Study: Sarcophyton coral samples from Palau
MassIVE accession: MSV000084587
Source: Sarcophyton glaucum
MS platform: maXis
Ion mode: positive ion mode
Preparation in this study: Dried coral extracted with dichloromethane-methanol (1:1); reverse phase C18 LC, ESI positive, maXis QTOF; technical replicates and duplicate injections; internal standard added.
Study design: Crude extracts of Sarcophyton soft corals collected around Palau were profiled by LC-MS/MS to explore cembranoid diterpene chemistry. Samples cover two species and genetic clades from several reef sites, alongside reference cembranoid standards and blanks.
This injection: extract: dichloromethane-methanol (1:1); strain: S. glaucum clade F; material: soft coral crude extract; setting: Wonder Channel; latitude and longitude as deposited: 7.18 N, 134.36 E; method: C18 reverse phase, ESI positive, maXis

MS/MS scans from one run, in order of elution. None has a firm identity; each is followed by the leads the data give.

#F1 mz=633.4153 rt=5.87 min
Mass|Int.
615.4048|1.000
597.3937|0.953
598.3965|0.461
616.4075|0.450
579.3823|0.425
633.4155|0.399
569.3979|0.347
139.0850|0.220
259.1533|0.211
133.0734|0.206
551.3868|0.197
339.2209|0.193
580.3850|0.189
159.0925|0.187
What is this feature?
Best ion formula, uncertain: C40H57O6+. This ion alone may not settle the call.

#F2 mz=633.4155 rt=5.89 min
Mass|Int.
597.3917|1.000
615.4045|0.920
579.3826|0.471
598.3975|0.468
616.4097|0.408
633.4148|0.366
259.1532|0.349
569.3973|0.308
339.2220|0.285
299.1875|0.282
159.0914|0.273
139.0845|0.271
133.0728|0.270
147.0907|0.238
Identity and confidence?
Best ion formula, uncertain: C40H57O6+. This ion alone may not settle the call.

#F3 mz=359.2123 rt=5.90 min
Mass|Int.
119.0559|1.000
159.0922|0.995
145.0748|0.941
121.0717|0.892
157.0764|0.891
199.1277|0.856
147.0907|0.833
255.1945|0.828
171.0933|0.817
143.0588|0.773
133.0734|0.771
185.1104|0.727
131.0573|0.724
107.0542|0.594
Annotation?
Small ions: 157.0764 C10H9N2+. Formula: undetermined. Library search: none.

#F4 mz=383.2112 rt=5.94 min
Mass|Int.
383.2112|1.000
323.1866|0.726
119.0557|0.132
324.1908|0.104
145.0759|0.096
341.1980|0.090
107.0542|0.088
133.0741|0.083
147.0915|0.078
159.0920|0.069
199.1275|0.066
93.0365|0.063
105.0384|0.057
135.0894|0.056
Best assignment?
Small ions: 145.0759 C9H9N2+. Formula: undetermined. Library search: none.

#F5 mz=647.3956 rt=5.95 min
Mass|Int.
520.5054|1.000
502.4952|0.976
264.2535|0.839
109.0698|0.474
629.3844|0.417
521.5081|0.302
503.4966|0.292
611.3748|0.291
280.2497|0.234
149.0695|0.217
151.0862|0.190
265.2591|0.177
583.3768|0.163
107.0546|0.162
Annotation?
Mass differences fit H2O to 629.3844, 2 H2O to 611.3748, CH2O2 + H2O to 583.3768. Small ions: 151.0862 C8H11N2O+. Formula: undetermined. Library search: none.

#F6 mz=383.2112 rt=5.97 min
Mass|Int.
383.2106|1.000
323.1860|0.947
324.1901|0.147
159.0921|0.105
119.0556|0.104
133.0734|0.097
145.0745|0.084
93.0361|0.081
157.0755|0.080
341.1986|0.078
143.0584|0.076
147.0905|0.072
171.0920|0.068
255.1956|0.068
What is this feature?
Small ions: 171.0920 C11H11N2+, 157.0755 C10H9N2+. Formula: undetermined. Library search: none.

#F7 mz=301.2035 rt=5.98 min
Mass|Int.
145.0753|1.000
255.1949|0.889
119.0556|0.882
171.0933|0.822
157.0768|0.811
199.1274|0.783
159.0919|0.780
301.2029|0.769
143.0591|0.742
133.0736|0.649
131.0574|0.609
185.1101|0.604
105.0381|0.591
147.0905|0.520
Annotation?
Formula: undetermined. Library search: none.

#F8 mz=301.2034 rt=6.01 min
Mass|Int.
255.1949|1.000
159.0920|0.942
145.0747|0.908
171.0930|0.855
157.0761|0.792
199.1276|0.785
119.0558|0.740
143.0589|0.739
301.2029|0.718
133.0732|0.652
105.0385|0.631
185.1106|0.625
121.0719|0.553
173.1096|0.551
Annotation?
Small ions: 157.0761 C10H9N2+. Formula: undetermined. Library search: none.

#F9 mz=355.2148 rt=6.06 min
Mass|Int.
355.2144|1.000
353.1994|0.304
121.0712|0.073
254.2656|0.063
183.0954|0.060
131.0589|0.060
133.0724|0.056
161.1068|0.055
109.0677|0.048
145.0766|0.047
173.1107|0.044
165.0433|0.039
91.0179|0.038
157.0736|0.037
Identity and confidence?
Small ions: 161.1068 C10H13N2+, 145.0766 C9H9N2+. Formula: undetermined. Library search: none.

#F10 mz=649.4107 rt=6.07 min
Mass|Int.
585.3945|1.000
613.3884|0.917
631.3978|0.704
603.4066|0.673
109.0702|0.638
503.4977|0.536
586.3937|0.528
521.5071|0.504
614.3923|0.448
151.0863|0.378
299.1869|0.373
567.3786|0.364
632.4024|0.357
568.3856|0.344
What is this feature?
Best ion formula, uncertain: C40H57O7+. This scan alone may not settle the call. Much of the strong signal is not assigned to this ion.

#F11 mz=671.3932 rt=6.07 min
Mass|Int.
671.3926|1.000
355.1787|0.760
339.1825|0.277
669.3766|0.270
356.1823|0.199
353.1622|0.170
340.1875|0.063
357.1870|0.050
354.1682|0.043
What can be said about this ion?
Best ion formula, uncertain: C40H56NaO7+. This ion alone may not settle the call.

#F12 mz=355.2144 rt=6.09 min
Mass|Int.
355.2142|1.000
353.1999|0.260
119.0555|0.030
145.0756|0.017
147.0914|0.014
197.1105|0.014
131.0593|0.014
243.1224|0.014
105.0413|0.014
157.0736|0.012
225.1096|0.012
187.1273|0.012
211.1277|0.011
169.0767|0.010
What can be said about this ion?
Small ions: 145.0756 C9H9N2+. Formula: undetermined. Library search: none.

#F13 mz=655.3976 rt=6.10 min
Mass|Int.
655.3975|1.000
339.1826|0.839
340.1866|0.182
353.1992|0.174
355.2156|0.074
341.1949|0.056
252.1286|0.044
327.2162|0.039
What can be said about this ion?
The ion is C40H56NaO6+.

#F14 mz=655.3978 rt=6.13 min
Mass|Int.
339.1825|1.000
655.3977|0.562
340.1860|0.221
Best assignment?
The ion is C40H56NaO6+.

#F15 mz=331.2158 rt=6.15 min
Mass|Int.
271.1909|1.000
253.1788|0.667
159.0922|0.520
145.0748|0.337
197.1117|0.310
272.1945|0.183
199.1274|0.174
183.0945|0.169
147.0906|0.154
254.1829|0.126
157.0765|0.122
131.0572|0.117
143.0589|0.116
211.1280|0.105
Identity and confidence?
Small ions: 157.0765 C10H9N2+. Formula: undetermined. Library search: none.

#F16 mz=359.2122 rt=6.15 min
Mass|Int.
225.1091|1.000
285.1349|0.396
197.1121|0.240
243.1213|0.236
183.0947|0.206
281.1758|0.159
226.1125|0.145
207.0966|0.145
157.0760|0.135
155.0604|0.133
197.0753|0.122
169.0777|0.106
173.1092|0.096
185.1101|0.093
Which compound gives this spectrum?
Small ions: 157.0760 C10H9N2+. Formula: undetermined. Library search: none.

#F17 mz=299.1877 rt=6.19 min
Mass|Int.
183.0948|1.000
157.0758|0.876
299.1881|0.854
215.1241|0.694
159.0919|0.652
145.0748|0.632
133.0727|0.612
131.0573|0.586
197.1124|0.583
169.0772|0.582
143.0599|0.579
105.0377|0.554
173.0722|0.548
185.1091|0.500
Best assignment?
Small ions: 157.0758 C10H9N2+, 143.0599 C9H7N2+. Formula: undetermined. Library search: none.

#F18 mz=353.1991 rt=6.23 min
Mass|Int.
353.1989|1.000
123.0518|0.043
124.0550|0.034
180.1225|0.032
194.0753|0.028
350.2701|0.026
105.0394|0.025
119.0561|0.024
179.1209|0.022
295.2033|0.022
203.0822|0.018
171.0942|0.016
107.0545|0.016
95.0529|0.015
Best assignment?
Formula: undetermined. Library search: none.

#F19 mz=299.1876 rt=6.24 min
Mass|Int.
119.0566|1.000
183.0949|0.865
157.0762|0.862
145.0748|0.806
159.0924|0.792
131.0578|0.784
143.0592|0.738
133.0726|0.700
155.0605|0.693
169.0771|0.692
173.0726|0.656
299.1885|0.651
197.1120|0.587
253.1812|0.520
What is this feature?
Mass differences fit CH2O2 to 253.1812. Small ions: 157.0762 C10H9N2+. Formula: undetermined. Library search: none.

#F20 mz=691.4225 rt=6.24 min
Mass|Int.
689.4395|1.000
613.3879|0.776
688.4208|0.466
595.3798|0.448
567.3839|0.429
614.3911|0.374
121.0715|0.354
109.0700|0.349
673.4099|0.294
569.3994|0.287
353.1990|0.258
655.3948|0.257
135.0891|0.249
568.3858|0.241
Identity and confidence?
Mass differences fit H2O to 673.4099. Formula: undetermined. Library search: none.

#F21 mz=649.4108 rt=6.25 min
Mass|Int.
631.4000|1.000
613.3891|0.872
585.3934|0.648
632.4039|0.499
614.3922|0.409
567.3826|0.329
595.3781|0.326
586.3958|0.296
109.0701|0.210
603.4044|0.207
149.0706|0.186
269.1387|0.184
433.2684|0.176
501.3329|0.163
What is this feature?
Best ion formula, uncertain: C40H57O7+.

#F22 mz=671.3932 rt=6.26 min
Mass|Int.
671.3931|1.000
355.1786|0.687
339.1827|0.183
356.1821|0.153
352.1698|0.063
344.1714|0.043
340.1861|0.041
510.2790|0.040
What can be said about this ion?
Best ion formula, uncertain: C40H56NaO7+. This ion alone may not settle the call.

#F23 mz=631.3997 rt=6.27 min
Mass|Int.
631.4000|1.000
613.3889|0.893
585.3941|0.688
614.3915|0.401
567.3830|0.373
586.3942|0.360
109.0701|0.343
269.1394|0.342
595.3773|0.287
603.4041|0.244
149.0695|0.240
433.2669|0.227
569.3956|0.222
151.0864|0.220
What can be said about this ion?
Best ion formula, uncertain: C40H55O6+. This ion alone may not settle the call.

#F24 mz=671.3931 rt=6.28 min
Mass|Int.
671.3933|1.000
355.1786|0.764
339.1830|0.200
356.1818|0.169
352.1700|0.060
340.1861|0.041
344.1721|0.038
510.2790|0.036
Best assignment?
Best ion formula, uncertain: C40H56NaO7+. This ion alone may not settle the call.

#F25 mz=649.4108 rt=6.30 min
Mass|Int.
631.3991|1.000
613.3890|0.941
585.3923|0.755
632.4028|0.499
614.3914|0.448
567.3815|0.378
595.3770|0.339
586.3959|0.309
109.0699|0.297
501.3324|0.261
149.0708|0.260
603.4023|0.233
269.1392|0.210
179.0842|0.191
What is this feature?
Best ion formula, uncertain: C40H57O7+.

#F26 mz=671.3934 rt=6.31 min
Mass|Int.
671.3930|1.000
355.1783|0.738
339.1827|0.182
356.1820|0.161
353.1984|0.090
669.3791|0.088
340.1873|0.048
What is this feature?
Best ion formula, uncertain: C40H56NaO7+. This ion alone may not settle the call.

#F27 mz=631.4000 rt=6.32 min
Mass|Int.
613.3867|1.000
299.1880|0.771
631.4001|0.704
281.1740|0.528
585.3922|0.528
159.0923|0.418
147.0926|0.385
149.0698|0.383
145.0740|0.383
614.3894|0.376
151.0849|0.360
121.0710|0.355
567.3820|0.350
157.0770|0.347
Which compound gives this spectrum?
Best ion formula, uncertain: C40H55O6+. This ion alone may not settle the call. Much of the strong signal is not assigned to this ion.

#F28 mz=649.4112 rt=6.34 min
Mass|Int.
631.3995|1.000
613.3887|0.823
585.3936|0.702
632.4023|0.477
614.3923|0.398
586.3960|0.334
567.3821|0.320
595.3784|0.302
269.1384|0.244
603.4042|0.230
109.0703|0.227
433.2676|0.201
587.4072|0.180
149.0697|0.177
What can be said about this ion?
Best ion formula, uncertain: C40H57O7+.

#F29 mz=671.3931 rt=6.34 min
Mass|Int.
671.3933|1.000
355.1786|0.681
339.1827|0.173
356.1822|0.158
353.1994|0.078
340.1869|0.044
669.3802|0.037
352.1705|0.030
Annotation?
Best ion formula, uncertain: C40H56NaO7+. This ion alone may not settle the call.
